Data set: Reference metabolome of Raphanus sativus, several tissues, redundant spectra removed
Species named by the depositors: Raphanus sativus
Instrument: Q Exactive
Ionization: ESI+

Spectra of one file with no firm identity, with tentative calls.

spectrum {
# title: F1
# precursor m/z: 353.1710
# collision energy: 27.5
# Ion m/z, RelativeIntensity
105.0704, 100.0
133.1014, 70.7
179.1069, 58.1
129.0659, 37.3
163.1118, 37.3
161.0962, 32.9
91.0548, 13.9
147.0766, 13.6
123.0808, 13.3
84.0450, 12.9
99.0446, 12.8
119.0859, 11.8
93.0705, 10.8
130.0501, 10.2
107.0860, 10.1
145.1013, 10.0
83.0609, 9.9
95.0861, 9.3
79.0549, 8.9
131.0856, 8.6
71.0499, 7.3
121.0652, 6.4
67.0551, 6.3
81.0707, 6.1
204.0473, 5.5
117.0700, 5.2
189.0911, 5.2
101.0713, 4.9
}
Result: Tentative formulas, best first: C17H25N2O6+ (100% of fragment height). Top candidate: [M+H]+ of C17H24N2O6. If C17H25N2O6+: peaks explained: 189.0911 C12H13O2+, 179.1069 C11H15O2+, 163.1118 C11H15O+, 161.0962 C11H13O+, 147.0766 C5H11N2O3+, 145.1013 C11H13+, 133.1014 C10H13+, 131.0856 C10H11+, 130.0501 C5H8NO3+, 129.0659 C5H9N2O2+, 123.0808 C8H11O+, 121.0652 C8H9O+, 119.0859 C9H11+, 117.0700 C9H9+, 107.0860 C8H11+, 105.0704 C8H9+, 101.0713 C4H9N2O+, 99.0446 C5H7O2+, 95.0861 C7H11+, 93.0705 C7H9+, 91.0548 C7H7+, 84.0450 C4H6NO+, 83.0609 C4H7N2+, 81.0707 C6H9+, 79.0549 C6H7+, 71.0499 C4H7O+, 67.0551 C5H7+. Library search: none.

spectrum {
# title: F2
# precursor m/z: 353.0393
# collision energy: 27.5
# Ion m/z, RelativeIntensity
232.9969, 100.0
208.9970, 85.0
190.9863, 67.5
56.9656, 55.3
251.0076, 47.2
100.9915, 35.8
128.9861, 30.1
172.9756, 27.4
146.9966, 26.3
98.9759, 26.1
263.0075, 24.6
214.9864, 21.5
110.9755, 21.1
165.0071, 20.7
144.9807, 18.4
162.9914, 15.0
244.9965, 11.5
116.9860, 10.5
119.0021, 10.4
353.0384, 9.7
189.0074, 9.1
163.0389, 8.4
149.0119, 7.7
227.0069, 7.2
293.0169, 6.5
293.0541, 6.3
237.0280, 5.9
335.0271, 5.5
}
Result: Reads as metal adduct ion. (p = 0.87)

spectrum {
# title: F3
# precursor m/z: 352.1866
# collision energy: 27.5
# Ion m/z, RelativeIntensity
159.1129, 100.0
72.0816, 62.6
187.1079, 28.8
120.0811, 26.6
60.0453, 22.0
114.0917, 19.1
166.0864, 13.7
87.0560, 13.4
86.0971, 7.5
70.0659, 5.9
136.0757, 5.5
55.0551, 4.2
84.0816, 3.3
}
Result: [M+H]+ of C17H25N3O5; a weak lead is Val-Ser-Phe, CC(C)C(N)C(=O)NC(CO)C(=O)NC(Cc1ccccc1)C(=O)O or something close to it. Likely class: Polypeptides. (p = 0.67).
Possible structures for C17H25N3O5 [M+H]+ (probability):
- Val-Ser-Phe, CC(C)C(N)C(=O)NC(CO)C(=O)NC(Cc1ccccc1)C(=O)O, p=67%
- Ser-Val-Phe, CC(C)C(NC(=O)C(N)CO)C(=O)NC(Cc1ccccc1)C(=O)O, p=4%
- something else, p=29%
Fragment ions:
- 55.0551 C4H7+
- 60.0453 C2H6NO+
- 70.0659 C4H8N+
- 72.0816 C4H10N+
- 86.0971 C5H12N+
- 87.0560 C3H7N2O+
- 114.0917 C6H12NO+
- 120.0811 C8H10N+
- 136.0757 C8H10NO+
- 159.1129 C7H15N2O2+ (loss of C10H11NO3)
- 166.0864 C9H12NO2+ (loss of C8H14N2O3)
- 187.1079 C8H15N2O3+ (loss of C9H11NO2)

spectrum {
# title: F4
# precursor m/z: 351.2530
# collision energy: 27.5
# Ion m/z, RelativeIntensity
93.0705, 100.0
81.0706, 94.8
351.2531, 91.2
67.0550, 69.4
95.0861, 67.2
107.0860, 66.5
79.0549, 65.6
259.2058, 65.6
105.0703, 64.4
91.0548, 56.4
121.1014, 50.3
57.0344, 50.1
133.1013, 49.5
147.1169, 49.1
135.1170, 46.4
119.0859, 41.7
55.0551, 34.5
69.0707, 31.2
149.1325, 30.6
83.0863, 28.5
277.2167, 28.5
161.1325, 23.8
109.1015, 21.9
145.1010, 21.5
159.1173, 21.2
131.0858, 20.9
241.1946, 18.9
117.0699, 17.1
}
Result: Tentatively the lipid MG 18:3;O (C21H36O5, [M+H-H2O]+). (p = 0.64).
Fragment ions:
- 55.0551 C4H7+
- 57.0344 C3H5O+
- 67.0550 C5H7+
- 69.0707 C5H9+
- 79.0549 C6H7+
- 81.0706 C6H9+
- 83.0863 C6H11+
- 91.0548 C7H7+
- 93.0705 C7H9+
- 95.0861 C7H11+
- 105.0703 C8H9+
- 107.0860 C8H11+
- 109.1015 C8H13+
- 117.0699 C9H9+
- 119.0859 C9H11+
- 121.1014 C9H13+
- 131.0858 C10H11+
- 133.1013 C10H13+
- 135.1170 C10H15+
- 145.1010 C11H13+
- 147.1169 C11H15+
- 149.1325 C11H17+
- 159.1173 C12H15+ (loss of C9H20O4)
- 161.1325 C12H17+ (loss of C9H18O4)
- 259.2058 C18H27O+ (loss of C3H8O3)
- 277.2167 C18H29O2+ (loss of C3H6O2)
- 351.2531 precursor

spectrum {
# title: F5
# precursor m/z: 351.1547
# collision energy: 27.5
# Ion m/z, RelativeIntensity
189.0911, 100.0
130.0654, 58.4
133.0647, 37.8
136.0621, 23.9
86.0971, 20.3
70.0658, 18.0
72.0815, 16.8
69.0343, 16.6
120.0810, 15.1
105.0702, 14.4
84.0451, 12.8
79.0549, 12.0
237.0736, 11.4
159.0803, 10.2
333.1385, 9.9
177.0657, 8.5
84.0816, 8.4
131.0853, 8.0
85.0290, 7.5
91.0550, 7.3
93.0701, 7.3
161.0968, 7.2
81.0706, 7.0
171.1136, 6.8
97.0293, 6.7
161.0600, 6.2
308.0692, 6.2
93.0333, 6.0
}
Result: Small ions: 171.1136 C8H15N2O2+, 136.0621 C5H6N5+, 133.0647 C9H9O+, 130.0654 C9H8N+, 120.0810 C8H10N+, 105.0702 C8H9+, 93.0701 C7H9+, 93.0333 C6H5O+, 85.0290 C4H5O2+, 79.0549 C6H7+. Tentative formulas, best first: C17H23N2O6+ (45% of fragment height). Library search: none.

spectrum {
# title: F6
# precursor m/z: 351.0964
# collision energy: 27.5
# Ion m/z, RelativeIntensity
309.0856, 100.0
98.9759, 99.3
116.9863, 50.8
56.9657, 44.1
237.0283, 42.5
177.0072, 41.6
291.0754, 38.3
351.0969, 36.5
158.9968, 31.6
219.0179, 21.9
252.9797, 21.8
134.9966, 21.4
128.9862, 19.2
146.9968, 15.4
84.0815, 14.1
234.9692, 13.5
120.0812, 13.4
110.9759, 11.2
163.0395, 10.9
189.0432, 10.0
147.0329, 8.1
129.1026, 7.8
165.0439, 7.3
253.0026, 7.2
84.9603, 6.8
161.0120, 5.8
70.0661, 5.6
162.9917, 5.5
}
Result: Likely calcium adduct ion: CaC12H23O9+. (p = 0.72)

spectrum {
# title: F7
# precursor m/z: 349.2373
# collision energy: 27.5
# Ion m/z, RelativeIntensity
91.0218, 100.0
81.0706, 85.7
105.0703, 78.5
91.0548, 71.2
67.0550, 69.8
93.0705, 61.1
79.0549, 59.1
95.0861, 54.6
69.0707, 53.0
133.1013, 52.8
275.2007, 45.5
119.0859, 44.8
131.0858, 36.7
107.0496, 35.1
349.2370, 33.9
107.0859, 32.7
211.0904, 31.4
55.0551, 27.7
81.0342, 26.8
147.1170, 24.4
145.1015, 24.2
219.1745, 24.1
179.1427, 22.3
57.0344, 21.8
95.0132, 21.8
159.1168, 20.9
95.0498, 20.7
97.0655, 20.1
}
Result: Composition C21H33O4+; not identified further. (p = 1.00).
Possible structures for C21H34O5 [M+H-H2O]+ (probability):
- CCC=CCC1C(=O)C=CC1CCCCCCCC(=O)OCC(O)CO, p=38%
- something else, p=62%
Fragment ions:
- 55.0551 C4H7+
- 57.0344 C3H5O+
- 67.0550 C5H7+
- 69.0707 C5H9+
- 79.0549 C6H7+
- 81.0342 C5H5O+
- 81.0706 C6H9+
- 91.0548 C7H7+
- 93.0705 C7H9+
- 95.0132 C5H3O2+
- 95.0498 C6H7O+
- 95.0861 C7H11+
- 97.0655 C6H9O+
- 105.0703 C8H9+
- 107.0496 C7H7O+
- 107.0859 C8H11+
- 119.0859 C9H11+
- 131.0858 C10H11+
- 133.1013 C10H13+
- 145.1015 C11H13+
- 147.1170 C11H15+
- 159.1168 C12H15+ (loss of C9H18O4)
- 179.1427 C12H19O+ (loss of C9H14O3)
- 219.1745 C15H23O+ (loss of C6H10O3)
- 275.2007 C18H27O2+ (loss of C3H6O2)
- 349.2370 precursor

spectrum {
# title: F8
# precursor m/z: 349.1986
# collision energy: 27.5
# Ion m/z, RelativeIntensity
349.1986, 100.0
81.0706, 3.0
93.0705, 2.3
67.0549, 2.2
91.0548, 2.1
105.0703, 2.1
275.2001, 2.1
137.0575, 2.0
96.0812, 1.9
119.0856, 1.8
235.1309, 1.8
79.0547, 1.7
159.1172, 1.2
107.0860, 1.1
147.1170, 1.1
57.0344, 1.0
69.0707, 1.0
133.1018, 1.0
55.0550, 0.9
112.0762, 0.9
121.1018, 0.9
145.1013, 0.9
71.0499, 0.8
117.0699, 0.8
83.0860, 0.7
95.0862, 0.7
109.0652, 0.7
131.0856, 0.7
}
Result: Ion formula probably C18H30NaO5+. (p = 0.66).
Fragment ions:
- 55.0550 C4H7+
- 57.0344 C3H5O+
- 67.0549 C5H7+
- 69.0707 C5H9+
- 71.0499 C4H7O+
- 79.0547 C6H7+
- 81.0706 C6H9+
- 83.0860 C6H11+
- 91.0548 C7H7+
- 93.0705 C7H9+
- 95.0862 C7H11+
- 105.0703 C8H9+
- 107.0860 C8H11+
- 109.0652 C7H9O+
- 117.0699 C9H9+
- 119.0856 C9H11+
- 121.1018 C9H13+
- 131.0856 C10H11+
- 133.1018 C10H13+
- 137.0575 C6H10NaO2+
- 145.1013 C11H13+
- 147.1170 C11H15+
- 159.1172 C12H15+ (loss of C6H15NaO5)
- 235.1309 C12H20NaO3+ (loss of C6H10O2)
- 349.1986 precursor

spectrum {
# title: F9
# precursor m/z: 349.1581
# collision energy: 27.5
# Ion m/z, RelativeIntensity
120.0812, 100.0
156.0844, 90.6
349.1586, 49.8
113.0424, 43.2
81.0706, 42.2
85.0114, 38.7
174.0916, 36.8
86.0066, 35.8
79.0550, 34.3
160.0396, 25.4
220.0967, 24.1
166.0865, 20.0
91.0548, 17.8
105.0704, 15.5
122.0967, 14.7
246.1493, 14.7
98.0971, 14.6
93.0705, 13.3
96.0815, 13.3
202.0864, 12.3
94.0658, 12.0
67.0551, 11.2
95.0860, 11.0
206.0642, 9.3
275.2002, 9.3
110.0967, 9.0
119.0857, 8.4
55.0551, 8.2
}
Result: Likely formula C18H24N2O3S ([M+H]+, ion C18H25N2O3S+). (p = 0.71).
Fragment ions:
- 55.0551 C4H7+
- 67.0551 C5H7+
- 79.0550 C6H7+
- 81.0706 C6H9+
- 85.0114 C4H5S+
- 86.0066 C3H4NS+
- 91.0548 C7H7+
- 93.0705 C7H9+
- 94.0658 C6H8N+
- 95.0860 C7H11+
- 96.0815 C6H10N+
- 98.0971 C6H12N+
- 105.0704 C8H9+
- 110.0967 C7H12N+
- 113.0424 C6H9S+
- 119.0857 C9H11+
- 120.0812 C8H10N+
- 122.0967 C8H12N+
- 156.0844 C8H14NS+ (loss of C10H11NO3)
- 160.0396 C9H6NO2+ (loss of C9H19NOS)
- 166.0865 C9H12NO2+ (loss of C9H13NOS)
- 174.0916 C11H12NO+ (loss of C7H13NO2S)
- 202.0864 C12H12NO2+ (loss of C6H13NOS)
- 206.0642 C11H12NOS+ (loss of C7H13NO2)
- 220.0967 C12H14NO3+ (loss of C6H11NS)
- 246.1493 C15H20NO2+ (loss of C3H5NOS)
- 349.1586 precursor

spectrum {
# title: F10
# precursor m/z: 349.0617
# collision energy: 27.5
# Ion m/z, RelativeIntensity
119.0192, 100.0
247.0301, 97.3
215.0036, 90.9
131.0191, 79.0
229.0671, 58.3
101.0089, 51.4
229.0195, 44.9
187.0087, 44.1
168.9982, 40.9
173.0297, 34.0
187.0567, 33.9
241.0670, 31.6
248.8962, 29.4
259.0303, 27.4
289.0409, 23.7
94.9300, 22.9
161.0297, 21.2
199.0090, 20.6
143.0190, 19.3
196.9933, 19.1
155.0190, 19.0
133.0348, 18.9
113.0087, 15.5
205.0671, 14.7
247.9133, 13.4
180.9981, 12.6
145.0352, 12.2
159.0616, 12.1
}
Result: Neutral losses: C2H4O2 to 289.0409, C6H10O5 to 187.0087, C6H8O6 to 173.0297, C6H12O6 to 168.9982. No confident formula. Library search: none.

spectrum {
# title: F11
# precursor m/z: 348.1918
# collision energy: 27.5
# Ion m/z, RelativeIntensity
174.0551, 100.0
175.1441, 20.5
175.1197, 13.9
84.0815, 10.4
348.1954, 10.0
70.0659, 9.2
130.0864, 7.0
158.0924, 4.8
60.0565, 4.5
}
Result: Likely formula C18H25N3O4 ([M+H]+, ion C18H26N3O4+). (p = 0.77).
Fragment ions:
- 70.0659 C4H8N+
- 84.0815 C5H10N+
- 130.0864 C6H12NO2+
- 158.0924 C6H12N3O2+ (loss of C12H14O2)
- 174.0551 C10H8NO2+ (loss of C8H18N2O2)
- 175.1441 C8H19N2O2+ (loss of C10H7NO2)
- 348.1954 precursor

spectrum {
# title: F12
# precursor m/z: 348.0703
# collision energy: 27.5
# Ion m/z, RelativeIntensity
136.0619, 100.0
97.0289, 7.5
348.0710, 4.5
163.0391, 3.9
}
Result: Likely adenosine 5'-monophosphate, Nc1ncnc2c1ncn2C1OC(COP(=O)(O)O)C(O)C1O (C10H14N5O7P, [M+H]+). Likely class: Purine nucleotides. (p = 0.78).
Possible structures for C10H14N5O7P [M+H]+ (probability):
- adenosine 5'-monophosphate, Nc1ncnc2c1ncn2C1OC(COP(=O)(O)O)C(O)C1O, p=78%
- 2'-Adenylic acid, Nc1ncnc2c1ncn2C1OC(CO)C(O)C1OP(=O)(O)O, p=5%
- 3'-AMP, Nc1ncnc2c1ncn2C1OC(CO)C(OP(=O)(O)O)C1O, p=4%
- 7-(5-O-phosphono-ribofuranosyl)-7H-purin-2-amine, N=c1nc2ncn(C3OC(COP(=O)(O)O)C(O)C3O)c2c[nH]1, p=3%
- something else, p=10%
Fragment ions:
- 97.0289 C5H5O2+
- 136.0619 C5H6N5+ protonated adenine
- 348.0710 precursor

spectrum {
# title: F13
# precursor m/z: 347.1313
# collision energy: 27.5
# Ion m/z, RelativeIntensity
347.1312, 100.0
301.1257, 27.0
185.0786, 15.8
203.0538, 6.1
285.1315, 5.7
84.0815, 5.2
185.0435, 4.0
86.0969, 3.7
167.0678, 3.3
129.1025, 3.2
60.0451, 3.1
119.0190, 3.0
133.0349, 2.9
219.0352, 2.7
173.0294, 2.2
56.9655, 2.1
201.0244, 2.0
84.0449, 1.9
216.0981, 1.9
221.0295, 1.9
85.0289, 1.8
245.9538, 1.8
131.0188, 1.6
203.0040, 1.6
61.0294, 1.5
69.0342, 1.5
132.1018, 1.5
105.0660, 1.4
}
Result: Neutral losses: CH2O2 to 301.1257, C6H10O5 to 185.0786, C6H12O6 to 167.0678. Small ions: 132.1018 C6H14NO2+, 129.1025 C6H13N2O+, 105.0660 C3H9N2O2+, 86.0969 C5H12N+, 85.0289 C4H5O2+, 84.0449 C4H6NO+. No confident formula. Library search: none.

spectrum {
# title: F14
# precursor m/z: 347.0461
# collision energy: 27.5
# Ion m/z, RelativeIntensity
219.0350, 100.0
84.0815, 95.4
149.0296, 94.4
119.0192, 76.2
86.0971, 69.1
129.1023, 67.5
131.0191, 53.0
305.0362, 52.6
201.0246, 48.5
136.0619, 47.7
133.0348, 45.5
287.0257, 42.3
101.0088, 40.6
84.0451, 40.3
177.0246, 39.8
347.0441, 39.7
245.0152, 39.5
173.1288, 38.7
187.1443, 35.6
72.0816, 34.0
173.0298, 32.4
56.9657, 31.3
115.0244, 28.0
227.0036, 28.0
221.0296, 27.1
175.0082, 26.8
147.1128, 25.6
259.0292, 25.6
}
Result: Neutral losses: C2H2O to 305.0362, C2H4O2 to 287.0257. Small ions: 136.0619 C5H6N5+, 129.1023 C6H13N2O+, 86.0971 C5H12N+. No confident formula. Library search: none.

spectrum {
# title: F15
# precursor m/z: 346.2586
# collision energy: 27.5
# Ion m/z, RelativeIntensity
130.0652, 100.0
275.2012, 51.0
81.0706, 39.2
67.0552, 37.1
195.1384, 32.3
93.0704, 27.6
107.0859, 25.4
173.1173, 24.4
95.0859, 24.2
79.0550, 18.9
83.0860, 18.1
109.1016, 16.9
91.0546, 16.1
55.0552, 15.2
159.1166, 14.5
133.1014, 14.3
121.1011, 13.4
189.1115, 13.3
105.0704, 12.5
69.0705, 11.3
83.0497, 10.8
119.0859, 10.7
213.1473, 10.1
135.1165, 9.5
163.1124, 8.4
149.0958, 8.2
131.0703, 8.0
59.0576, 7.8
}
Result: Ion formula probably C18H36NO5+. (p = 0.79).
Fragment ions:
- 55.0552 C4H7+
- 67.0552 C5H7+
- 69.0705 C5H9+
- 79.0550 C6H7+
- 81.0706 C6H9+
- 83.0497 C5H7O+
- 83.0860 C6H11+
- 91.0546 C7H7+
- 93.0704 C7H9+
- 95.0859 C7H11+
- 105.0704 C8H9+
- 107.0859 C8H11+
- 109.1016 C8H13+
- 119.0859 C9H11+
- 121.1011 C9H13+
- 130.0652 C9H8N+
- 133.1014 C10H13+
- 135.1165 C10H15+
- 149.0958 C10H13O+ (loss of C8H23NO4)
- 159.1166 C12H15+ (loss of C6H21NO5)
- 163.1124 C11H15O+ (loss of C7H21NO4)
- 173.1173 C9H17O3+ (loss of C9H19NO2)
- 275.2012 C18H27O2+ (loss of H9NO3)
